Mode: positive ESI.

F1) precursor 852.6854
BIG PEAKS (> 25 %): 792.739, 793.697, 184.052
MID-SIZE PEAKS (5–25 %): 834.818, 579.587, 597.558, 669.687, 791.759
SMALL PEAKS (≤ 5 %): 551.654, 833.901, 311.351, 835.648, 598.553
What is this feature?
Best ion formula, uncertain: C50H95NO7P+. This scan alone may not settle the call. tR 1447 s.

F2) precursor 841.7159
BIG PEAKS (> 25 %): 781.671, 184.046, 782.644 [C46H89NO6P+ (loss of C3H9N)]
MID-SIZE PEAKS (5–25 %): 823.718, 780.703 [C48H95NO4P+ (loss of CH3NO2)]
SMALL PEAKS (≤ 5 %): 812.453, 632.730, 811.607
Annotation?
Probably SM 44:2;O2, C49H97N2O6P, as [M+H]+. This scan alone may not settle the call. tR 1455 s.

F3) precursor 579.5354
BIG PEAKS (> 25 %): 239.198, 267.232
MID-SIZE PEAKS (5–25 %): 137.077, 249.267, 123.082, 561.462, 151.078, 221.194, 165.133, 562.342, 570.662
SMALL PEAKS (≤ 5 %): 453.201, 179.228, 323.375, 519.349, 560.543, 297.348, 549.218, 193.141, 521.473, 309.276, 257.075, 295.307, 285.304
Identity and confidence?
The ion is C37H71O4+. This scan alone may not settle the call. tR 1457 s.

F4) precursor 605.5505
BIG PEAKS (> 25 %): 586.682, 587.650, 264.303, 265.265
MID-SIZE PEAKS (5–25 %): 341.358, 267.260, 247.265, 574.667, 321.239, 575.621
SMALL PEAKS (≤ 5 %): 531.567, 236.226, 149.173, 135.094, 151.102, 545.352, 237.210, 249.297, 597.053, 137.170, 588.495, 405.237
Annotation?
The ion is C39H73O4+. This scan alone may not settle the call. Much of the strong signal is not assigned to this ion. tR 1461 s.

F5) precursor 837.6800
BIG PEAKS (> 25 %): 778.610 [C44H86NNaO6P+ (loss of C3H9N)], 654.618, 837.686 [precursor]
MID-SIZE PEAKS (5–25 %): 146.982 [C2H5NaO4P+]
Identity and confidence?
Probably SM 42:1;O2, C47H95N2O6P, as [M+Na]+. tR 1463 s.

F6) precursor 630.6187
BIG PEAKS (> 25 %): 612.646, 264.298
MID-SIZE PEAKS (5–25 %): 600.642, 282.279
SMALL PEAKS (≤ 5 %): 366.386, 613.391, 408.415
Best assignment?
The ion is C42H80NO2+. This scan alone may not settle the call. Much of the strong signal is not assigned to this ion. tR 1467 s.

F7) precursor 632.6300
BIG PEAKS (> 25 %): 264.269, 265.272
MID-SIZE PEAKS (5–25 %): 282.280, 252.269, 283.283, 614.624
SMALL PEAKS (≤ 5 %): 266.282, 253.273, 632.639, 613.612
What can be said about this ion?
Likely inorganic or metal-containing ion. This scan alone may not settle the call. tR 1468 s.

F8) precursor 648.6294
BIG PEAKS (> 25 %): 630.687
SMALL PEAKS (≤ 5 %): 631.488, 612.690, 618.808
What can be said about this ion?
The ion is C42H82NO3+. This scan alone may not settle the call. Much of the strong signal is not assigned to this ion. tR 1468 s.

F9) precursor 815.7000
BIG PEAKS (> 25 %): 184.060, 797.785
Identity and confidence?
Best ion formula, uncertain: C47H96N2O6P+. tR 1470 s.

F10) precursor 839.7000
BIG PEAKS (> 25 %): 780.626 [C44H88NNaO6P+ (loss of C3H9N)], 656.633
MID-SIZE PEAKS (5–25 %): 839.700 [precursor], 146.982 [C2H5NaO4P+], 781.631
SMALL PEAKS (≤ 5 %): 657.638, 634.651
Best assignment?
Ion C47H97N2NaO6P+, likely [M+Na]+ of C47H97N2O6P; structure open. Likely class: Sphingolipids. tR 1474 s.

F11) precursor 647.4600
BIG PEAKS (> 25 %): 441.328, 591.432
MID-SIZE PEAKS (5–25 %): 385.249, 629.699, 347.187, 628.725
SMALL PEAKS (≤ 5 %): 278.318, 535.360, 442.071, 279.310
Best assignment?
Tentatively Irgafos 168, CC(C)(C)c1ccc(OP(Oc2ccc(C(C)(C)C)cc2C(C)(C)C)Oc2ccc(C(C)(C)C)cc2C(C)(C)C)c(C(C)(C)C)c1 (C42H63O3P, [M+H]+). Likely class: Benzene and substituted derivatives. This scan alone may not settle the call. tR 1482 s.
Chance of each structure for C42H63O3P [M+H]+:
- Irgafos 168, CC(C)(C)c1ccc(OP(Oc2ccc(C(C)(C)C)cc2C(C)(C)C)Oc2ccc(C(C)(C)C)cc2C(C)(C)C)c(C(C)(C)C)c1: 57%
- tris(2,4-dibutylphenyl) phosphite, CCCCc1ccc(OP(Oc2ccc(CCCC)cc2CCCC)Oc2ccc(CCCC)cc2CCCC)c(CCCC)c1: 4%
- tris(2,5-dibutylphenyl) phosphite, CCCCc1ccc(CCCC)c(OP(Oc2cc(CCCC)ccc2CCCC)Oc2cc(CCCC)ccc2CCCC)c1: 4%
- none of these: 35%

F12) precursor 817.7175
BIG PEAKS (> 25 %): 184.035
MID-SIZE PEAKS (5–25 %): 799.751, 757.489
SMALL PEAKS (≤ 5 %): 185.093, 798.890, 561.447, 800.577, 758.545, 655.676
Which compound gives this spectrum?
The ion is C47H98N2O6P+. This scan alone may not settle the call. Much of the strong signal is not assigned to this ion. tR 1483 s.

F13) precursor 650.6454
BIG PEAKS (> 25 %): 632.636 [C42H82NO2+ (loss of H2O)], 284.296 [C18H38NO+]
MID-SIZE PEAKS (5–25 %): 266.285 [C18H36N+], 302.306 [C18H40NO2+], 614.625 [C42H80NO+ (loss of 2 H2O)]
SMALL PEAKS (≤ 5 %): 366.374, 650.647 [precursor], 95.086
Identity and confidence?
A weak lead: Cer 42:1;O2, C42H83NO3, [M+H]+. tR 1485 s.

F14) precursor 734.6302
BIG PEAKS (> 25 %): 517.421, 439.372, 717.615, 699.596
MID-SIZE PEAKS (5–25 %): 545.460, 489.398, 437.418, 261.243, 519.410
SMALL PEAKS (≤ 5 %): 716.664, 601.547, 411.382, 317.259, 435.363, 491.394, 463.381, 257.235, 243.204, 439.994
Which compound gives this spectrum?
The ion is C45H84NO6+. tR 1489 s.

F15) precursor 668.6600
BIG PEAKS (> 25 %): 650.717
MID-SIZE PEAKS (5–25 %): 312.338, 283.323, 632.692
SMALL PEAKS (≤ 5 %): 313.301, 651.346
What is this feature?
Likely inorganic or metal-containing ion. This scan alone may not settle the call. tR 1492 s.

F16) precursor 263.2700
BIG PEAKS (> 25 %): 132.139 [C7H18NO+ (loss of C7H17NO)]
SMALL PEAKS (≤ 5 %): 104.992
Best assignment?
Best ion formula, uncertain: C14H35N2O2+. tR 1492 s.

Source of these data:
Source: Homo sapiens
Mass spectrometer: LTQ Velos ETD
Sample: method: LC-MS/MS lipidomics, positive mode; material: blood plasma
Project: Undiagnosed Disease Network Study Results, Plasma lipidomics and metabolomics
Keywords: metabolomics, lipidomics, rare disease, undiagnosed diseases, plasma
